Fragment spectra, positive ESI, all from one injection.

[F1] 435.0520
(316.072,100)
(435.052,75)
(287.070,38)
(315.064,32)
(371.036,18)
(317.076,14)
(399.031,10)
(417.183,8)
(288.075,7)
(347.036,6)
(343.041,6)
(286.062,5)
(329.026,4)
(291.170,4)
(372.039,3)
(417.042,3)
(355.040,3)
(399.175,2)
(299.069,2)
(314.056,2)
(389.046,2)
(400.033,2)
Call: Ion formula probably C23H15O7S+. This ion alone may not settle the call. Eluted at 3.9 min.
Assigned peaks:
- m/z 287.070 C19H11O3+
- m/z 315.064 C20H11O4+
- m/z 316.072 C20H12O4+•
- m/z 343.041 C21H11O3S+
- m/z 347.036 C20H11O4S+
- m/z 435.052 precursor

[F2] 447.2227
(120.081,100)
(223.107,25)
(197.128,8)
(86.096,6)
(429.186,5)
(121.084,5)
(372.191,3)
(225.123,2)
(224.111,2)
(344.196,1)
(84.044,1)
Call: Likely formula C22H30N4O6 ([M+H]+, ion C22H31N4O6+). Likely class: Polypeptides. Eluted at 3.9 min.
Assigned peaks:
- m/z 86.096 C5H12N+
- m/z 120.081 C8H10N+
- m/z 197.128 C10H17N2O2+
- m/z 223.107 C11H15N2O3+

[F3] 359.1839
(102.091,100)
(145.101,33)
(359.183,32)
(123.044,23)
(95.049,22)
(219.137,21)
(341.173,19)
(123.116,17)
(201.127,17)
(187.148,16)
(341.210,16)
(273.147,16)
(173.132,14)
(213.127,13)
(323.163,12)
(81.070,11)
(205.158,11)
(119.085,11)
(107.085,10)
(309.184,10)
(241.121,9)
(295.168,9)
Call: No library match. Formula: undetermined. Mass differences fit H2O to 341.173, 2 H2O to 323.163, C6H10O4 to 213.127. By mass alone: 173.132 C13H17+, 145.101 C11H13+, 123.116 C9H15+, 123.044 C7H7O2+, 119.085 C9H11+, 107.085 C8H11+, 102.091 C5H12NO+, 95.049 C6H7O+, 81.070 C6H9+. Eluted at 3.9 min.

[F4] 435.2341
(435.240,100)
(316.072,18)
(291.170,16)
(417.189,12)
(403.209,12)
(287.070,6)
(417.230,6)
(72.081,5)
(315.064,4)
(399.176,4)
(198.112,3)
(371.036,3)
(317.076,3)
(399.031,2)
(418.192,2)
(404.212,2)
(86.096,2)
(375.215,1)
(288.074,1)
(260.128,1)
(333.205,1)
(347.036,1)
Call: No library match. Formula: undetermined. By mass alone: 86.096 C5H12N+, 72.081 C4H10N+. Eluted at 3.9 min.

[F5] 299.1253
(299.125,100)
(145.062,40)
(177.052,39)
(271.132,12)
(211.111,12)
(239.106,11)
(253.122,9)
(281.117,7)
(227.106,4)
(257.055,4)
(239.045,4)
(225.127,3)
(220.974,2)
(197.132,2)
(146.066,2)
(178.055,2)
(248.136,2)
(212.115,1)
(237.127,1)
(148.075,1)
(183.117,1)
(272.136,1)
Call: Likely formula C16H20O4 ([M+Na]+, ion C16H20NaO4+). Eluted at 3.9 min.
Assigned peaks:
- m/z 145.062 C8H10NaO+
- m/z 177.052 C8H10NaO3+
- m/z 197.132 C15H17+
- m/z 211.111 C15H15O+
- m/z 225.127 C16H17O+
- m/z 227.106 C15H15O2+
- m/z 239.106 C16H15O2+
- m/z 299.125 precursor

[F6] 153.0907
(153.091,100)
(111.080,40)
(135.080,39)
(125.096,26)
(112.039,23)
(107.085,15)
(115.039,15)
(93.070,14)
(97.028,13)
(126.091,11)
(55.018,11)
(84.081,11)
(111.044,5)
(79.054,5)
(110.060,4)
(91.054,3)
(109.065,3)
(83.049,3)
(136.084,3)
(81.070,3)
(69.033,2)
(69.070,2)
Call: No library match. Formula: undetermined. Mass differences fit H2O to 135.080, CO to 125.096, C2H2O to 111.080, CH2O2 to 107.085. By mass alone: 135.080 C9H11O+, 125.096 C8H13O+, 111.080 C7H11O+, 111.044 C6H7O2+, 110.060 C6H8NO+, 109.065 C7H9O+, 107.085 C8H11+, 97.028 C5H5O2+, 93.070 C7H9+, 91.054 C7H7+, 84.081 C5H10N+, 83.049 C5H7O+, 81.070 C6H9+, 79.054 C6H7+, 69.070 C5H9+, 69.033 C4H5O+, 55.018 C3H3O+. Possible markers: 84.081 (lysine or pipecolate immonium). Eluted at 3.9 min.

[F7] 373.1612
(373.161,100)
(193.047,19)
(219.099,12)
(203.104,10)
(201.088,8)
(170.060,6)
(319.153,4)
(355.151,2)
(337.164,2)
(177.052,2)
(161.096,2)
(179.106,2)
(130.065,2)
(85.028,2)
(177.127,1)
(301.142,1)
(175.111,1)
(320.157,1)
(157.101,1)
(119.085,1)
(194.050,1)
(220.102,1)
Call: Likely formula C19H26O6 ([M+Na]+, ion C19H26NaO6+). Eluted at 3.9 min.
Assigned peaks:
- m/z 85.028 C4H5O2+
- m/z 119.085 C9H11+
- m/z 157.101 C12H13+
- m/z 161.096 C11H13O+
- m/z 175.111 C12H15O+
- m/z 177.052 C8H10NaO3+
- m/z 177.127 C12H17O+
- m/z 179.106 C11H15O2+
- m/z 193.047 C8H10NaO4+
- m/z 201.088 C11H14NaO2+
- m/z 203.104 C11H16NaO2+
- m/z 219.099 C11H16NaO3+
- m/z 301.142 C18H21O4+
- m/z 319.153 C18H23O5+
- m/z 337.164 C18H25O6+
- m/z 355.151 C19H24NaO5+
- m/z 373.161 precursor

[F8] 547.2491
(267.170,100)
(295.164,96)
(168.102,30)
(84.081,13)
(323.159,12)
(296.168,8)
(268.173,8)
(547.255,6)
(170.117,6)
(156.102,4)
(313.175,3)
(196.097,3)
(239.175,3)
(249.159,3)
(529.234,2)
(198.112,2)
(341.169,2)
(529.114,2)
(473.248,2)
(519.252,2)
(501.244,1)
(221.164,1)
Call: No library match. Formula candidates: C25H43N2O7S2+ 0.50. By mass alone: 170.117 C9H16NO2+, 84.081 C5H10N+. Eluted at 3.9 min.

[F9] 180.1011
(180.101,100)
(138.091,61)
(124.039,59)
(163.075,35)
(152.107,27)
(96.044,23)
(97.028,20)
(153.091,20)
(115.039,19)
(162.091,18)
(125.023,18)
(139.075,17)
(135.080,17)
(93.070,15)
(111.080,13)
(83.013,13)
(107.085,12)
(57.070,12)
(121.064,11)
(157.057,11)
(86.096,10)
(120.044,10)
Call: Ion formula probably C10H14NO2+. Eluted at 3.9 min.
Assigned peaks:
- m/z 57.070 C4H9+
- m/z 83.013 C4H3O2+
- m/z 93.070 C7H9+
- m/z 96.044 C5H6NO+
- m/z 97.028 C5H5O2+
- m/z 107.085 C8H11+
- m/z 111.080 C7H11O+
- m/z 120.044 C7H6NO+
- m/z 121.064 C8H9O+
- m/z 124.039 C6H6NO2+
- m/z 135.080 C9H11O+
- m/z 138.091 C8H12NO+
- m/z 139.075 C8H11O2+
- m/z 152.107 C9H14NO+
- m/z 153.091 C9H13O2+
- m/z 162.091 C10H12NO+
- m/z 163.075 C10H11O2+
- m/z 180.101 precursor

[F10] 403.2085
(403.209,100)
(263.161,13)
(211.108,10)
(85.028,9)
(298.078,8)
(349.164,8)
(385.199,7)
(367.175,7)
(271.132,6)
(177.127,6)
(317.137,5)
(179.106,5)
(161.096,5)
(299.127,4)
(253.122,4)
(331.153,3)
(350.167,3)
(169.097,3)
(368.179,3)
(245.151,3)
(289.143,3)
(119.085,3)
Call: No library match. Formula: undetermined. Mass differences fit H2O to 385.199. By mass alone: 169.097 C8H13N2O2+, 119.085 C9H11+, 85.028 C4H5O2+. Eluted at 4.0 min.

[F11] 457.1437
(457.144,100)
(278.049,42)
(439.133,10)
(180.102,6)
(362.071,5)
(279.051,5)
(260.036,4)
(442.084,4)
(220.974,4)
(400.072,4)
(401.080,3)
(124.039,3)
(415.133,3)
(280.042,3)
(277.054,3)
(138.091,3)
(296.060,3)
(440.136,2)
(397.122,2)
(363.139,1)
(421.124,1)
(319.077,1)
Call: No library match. Formula: undetermined. Mass differences fit H2O to 439.133. By mass alone: 138.091 C8H12NO+, 124.039 C6H6NO2+. Eluted at 4.0 min.

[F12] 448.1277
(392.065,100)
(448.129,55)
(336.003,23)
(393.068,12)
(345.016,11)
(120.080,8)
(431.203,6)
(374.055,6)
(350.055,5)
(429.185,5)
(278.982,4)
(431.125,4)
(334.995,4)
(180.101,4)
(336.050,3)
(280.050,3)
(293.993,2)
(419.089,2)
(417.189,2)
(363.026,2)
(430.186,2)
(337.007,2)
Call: Reads as metal adduct ion. Eluted at 4.0 min.

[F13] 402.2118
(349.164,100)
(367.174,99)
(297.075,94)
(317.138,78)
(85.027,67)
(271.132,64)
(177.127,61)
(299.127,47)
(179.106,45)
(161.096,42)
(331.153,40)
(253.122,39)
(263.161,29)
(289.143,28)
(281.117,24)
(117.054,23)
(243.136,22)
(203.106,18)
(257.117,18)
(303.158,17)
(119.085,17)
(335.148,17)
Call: Likely formula C19H28O8 ([M+NH4]+, ion C19H32NO8+). This scan alone may not settle the call. Eluted at 4.0 min.
Assigned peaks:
- m/z 117.054 C5H9O3+
- m/z 119.085 C9H11+
- m/z 161.096 C11H13O+
- m/z 177.127 C12H17O+
- m/z 179.106 C11H15O2+
- m/z 203.106 C13H15O2+
- m/z 253.122 C17H17O2+
- m/z 257.117 C16H17O3+
- m/z 271.132 C17H19O3+
- m/z 289.143 C17H21O4+
- m/z 299.127 C18H19O4+
- m/z 303.158 C18H23O4+
- m/z 317.138 C18H21O5+
- m/z 331.153 C19H23O5+
- m/z 335.148 C18H23O6+
- m/z 349.164 C19H25O6+
- m/z 367.174 C19H27O7+

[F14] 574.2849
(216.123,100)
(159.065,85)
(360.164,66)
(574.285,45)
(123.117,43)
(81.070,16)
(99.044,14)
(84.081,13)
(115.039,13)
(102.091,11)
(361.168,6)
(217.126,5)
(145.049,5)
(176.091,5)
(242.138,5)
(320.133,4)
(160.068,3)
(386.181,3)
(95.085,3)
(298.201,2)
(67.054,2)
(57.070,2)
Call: Ion formula probably C27H44NO12+. Eluted at 4.0 min.
Assigned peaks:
- m/z 81.070 C6H9+
- m/z 84.081 C5H10N+
- m/z 99.044 C5H7O2+
- m/z 102.091 C5H12NO+
- m/z 115.039 C5H7O3+
- m/z 123.117 C9H15+
- m/z 145.049 C6H9O4+
- m/z 159.065 C7H11O4+
- m/z 176.091 C7H14NO4+
- m/z 216.123 C10H18NO4+
- m/z 242.138 C12H20NO4+
- m/z 360.164 C16H26NO8+
- m/z 574.285 precursor

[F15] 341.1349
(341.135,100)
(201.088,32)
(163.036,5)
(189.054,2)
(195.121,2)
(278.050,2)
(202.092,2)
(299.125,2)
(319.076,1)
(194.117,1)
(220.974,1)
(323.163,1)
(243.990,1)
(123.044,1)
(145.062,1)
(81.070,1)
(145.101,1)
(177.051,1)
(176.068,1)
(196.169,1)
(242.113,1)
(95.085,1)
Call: Likely formula C18H22O5 ([M+Na]+, ion C18H22NaO5+). This ion alone may not settle the call. Eluted at 4.0 min.
Assigned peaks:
- m/z 163.036 C7H8NaO3+
- m/z 189.054 C11H9O3+
- m/z 201.088 C11H14NaO2+
- m/z 299.125 C16H20NaO4+
- m/z 341.135 precursor

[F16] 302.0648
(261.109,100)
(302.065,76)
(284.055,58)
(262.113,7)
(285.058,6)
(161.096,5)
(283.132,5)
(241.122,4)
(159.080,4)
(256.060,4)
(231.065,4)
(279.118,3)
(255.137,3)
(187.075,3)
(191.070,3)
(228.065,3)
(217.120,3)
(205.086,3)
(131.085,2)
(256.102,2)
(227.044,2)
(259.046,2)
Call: Likely formula C15H11NO6 ([M+H]+, ion C15H12NO6+). Eluted at 4.0 min.

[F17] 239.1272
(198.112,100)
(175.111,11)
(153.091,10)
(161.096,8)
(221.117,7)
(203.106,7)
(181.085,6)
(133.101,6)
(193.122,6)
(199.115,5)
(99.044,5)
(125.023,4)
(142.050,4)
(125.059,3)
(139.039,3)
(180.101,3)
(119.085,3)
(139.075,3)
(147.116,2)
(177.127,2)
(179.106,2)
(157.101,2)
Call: Likely formula C13H18O4 ([M+H]+, ion C13H19O4+). Much of the strong signal is not assigned to this ion. Eluted at 4.0 min.

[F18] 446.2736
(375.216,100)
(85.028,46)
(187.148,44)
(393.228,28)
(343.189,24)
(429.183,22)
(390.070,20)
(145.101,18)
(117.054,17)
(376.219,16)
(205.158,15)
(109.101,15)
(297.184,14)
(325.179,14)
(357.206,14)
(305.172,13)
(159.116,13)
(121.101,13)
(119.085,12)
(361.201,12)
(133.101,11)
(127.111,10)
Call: Likely formula C22H36O8 ([M+NH4]+, ion C22H40NO8+). This scan alone may not settle the call. Eluted at 4.0 min.
Assigned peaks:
- m/z 85.028 C4H5O2+
- m/z 109.101 C8H13+
- m/z 117.054 C5H9O3+
- m/z 119.085 C9H11+
- m/z 127.111 C8H15O+
- m/z 145.101 C11H13+
- m/z 159.116 C12H15+
- m/z 187.148 C14H19+
- m/z 205.158 C14H21O+
- m/z 297.184 C20H25O2+
- m/z 343.189 C21H27O4+
- m/z 357.206 C22H29O4+
- m/z 361.201 C21H29O5+
- m/z 375.216 C22H31O5+

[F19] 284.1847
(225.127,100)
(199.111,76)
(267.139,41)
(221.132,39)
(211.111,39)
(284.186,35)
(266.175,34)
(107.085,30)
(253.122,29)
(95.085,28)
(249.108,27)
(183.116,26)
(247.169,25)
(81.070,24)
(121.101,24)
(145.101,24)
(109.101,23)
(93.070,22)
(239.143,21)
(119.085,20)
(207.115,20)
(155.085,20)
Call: The ion is C15H26NO4+. Eluted at 4.0 min.
Assigned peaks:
- m/z 81.070 C6H9+
- m/z 93.070 C7H9+
- m/z 95.085 C7H11+
- m/z 107.085 C8H11+
- m/z 109.101 C8H13+
- m/z 119.085 C9H11+
- m/z 145.101 C11H13+
- m/z 155.085 C12H11+
- m/z 183.116 C14H15+
- m/z 199.111 C14H15O+
- m/z 266.175 C15H24NO3+
- m/z 284.186 precursor

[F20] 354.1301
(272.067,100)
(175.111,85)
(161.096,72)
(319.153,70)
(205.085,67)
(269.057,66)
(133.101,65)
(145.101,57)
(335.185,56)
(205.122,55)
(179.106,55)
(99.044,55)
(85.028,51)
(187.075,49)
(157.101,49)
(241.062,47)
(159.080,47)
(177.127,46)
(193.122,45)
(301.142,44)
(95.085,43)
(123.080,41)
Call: Ion formula probably C14H25ClNO7+. This scan alone may not settle the call. Eluted at 4.0 min.
Assigned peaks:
- m/z 85.028 C4H5O2+
- m/z 95.085 C7H11+
- m/z 99.044 C5H7O2+
- m/z 123.080 C8H11O+
- m/z 145.101 C11H13+
- m/z 157.101 C12H13+
- m/z 159.080 C11H11O+
- m/z 161.096 C11H13O+
- m/z 175.111 C12H15O+
- m/z 177.127 C12H17O+
- m/z 179.106 C11H15O2+
- m/z 187.075 C12H11O2+
- m/z 193.122 C12H17O2+
- m/z 205.085 C12H13O3+
- m/z 205.122 C13H17O2+
- m/z 241.062 C12H14ClO3+
- m/z 269.057 C13H14ClO4+
- m/z 272.067 C12H15ClNO4+

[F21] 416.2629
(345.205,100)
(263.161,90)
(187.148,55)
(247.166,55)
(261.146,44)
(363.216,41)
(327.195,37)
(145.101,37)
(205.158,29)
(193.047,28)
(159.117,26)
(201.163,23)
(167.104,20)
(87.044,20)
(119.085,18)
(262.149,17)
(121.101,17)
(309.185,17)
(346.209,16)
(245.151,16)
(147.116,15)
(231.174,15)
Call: Likely formula C21H34O7 ([M+NH4]+, ion C21H38NO7+). Eluted at 4.0 min.
Assigned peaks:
- m/z 87.044 C4H7O2+
- m/z 119.085 C9H11+
- m/z 145.101 C11H13+
- m/z 159.117 C12H15+
- m/z 187.148 C14H19+
- m/z 201.163 C15H21+
- m/z 205.158 C14H21O+
- m/z 327.195 C21H27O3+
- m/z 345.205 C21H29O4+
- m/z 363.216 C21H31O5+

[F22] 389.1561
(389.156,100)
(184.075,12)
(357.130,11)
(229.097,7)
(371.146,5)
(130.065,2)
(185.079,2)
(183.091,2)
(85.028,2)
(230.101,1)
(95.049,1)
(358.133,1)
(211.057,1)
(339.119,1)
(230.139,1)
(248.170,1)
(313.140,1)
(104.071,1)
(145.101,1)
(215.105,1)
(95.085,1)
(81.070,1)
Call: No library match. Formula: undetermined. Mass differences fit H2O to 371.146, CH4O to 357.130. By mass alone: 145.101 C11H13+, 130.065 C9H8N+, 104.071 C4H10NO2+, 95.085 C7H11+, 95.049 C6H7O+, 85.028 C4H5O2+, 81.070 C6H9+. Possible markers: 130.065 (indole methylene). Eluted at 4.1 min.

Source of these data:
Source: Alternaria
Instrument: Q Exactive
Time: 3 weeks
Extract: ethyl acetate
Material: fungal culture extract
Method: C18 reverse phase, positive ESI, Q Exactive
Title: Chemical and Genetic Fungal Diversity
Tags: LCMS, ALTERNARIA
